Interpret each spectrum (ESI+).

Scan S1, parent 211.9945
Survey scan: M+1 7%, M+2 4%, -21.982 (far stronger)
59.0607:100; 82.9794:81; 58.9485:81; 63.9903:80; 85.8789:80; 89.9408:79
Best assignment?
Reads as inorganic or metal-containing ion. (p = 0.65). Elutes at 236 s. Collision energy 35.

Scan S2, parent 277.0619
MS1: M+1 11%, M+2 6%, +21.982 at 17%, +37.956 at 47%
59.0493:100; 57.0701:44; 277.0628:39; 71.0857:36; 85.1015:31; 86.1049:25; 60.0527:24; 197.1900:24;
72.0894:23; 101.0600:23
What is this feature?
[M+K]+ of C8H18N2O4S; best candidate, uncertain: 4-(2-Hydroxyethyl)-1-piperazineethanesulfonic acid, O=S(=O)(O)CCN1CCN(CCO)CC1. This ion alone may not settle the call. (p = 0.63). Elutes at 284 s. Collision energy 35.
Peak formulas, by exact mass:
- 277.0628 C8H18KN2O4S+ (precursor)
- 101.0600 C5H9O2+ loss of C3H9KN2O2S
- 85.1015 C6H13+ loss of C2H5KN2O4S
- 71.0857 C5H11+
- 59.0493 C3H7O+
- 57.0701 C4H9+

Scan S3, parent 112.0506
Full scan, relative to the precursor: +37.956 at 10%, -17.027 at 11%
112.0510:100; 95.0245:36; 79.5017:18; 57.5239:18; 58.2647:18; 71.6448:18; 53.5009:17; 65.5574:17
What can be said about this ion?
The ion is C4H6N3O+. This scan alone may not settle the call. Elutes at 279 s. Collision energy 35.

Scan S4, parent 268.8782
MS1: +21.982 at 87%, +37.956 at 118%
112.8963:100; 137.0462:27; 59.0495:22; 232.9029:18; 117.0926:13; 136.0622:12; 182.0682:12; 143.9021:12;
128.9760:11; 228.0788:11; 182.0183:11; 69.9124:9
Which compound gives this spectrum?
Reads as inorganic or metal-containing ion. (p = 0.80). Elutes at 270 s. Collision energy 35.

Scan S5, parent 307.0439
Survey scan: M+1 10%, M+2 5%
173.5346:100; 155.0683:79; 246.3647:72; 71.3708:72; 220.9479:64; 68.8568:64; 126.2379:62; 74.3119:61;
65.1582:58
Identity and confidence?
Best ion formula, uncertain: C10H12KN4O5+. This scan alone may not settle the call. Much of the strong signal is not assigned to this ion. Elutes at 226 s. Collision energy 35.

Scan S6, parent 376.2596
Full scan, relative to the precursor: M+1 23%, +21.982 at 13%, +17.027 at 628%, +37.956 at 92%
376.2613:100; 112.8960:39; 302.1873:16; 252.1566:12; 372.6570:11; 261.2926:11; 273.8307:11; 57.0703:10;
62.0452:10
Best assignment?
Best ion formula, uncertain: C21H34N3O3+. This ion alone may not settle the call. Elutes at 246 s. Collision energy 35.

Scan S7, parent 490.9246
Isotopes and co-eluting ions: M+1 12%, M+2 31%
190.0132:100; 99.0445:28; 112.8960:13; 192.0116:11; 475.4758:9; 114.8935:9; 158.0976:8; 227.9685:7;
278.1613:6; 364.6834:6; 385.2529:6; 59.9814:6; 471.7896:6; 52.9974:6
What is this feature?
No confident formula. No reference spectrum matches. Elutes at 233 s. Collision energy 35.

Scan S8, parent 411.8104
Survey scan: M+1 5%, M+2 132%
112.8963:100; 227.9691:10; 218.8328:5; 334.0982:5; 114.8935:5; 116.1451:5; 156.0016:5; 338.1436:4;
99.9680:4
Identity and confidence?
Reads as inorganic or metal-containing ion. (p = 0.65). Elutes at 231 s. Collision energy 35.

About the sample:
Organism or sample type: Vibrio cholerae
Mass spectrometer: Thermo Fusion Orbitrap
Strain: N16961 background
Material: bacterial cells
Method: hilic pos
This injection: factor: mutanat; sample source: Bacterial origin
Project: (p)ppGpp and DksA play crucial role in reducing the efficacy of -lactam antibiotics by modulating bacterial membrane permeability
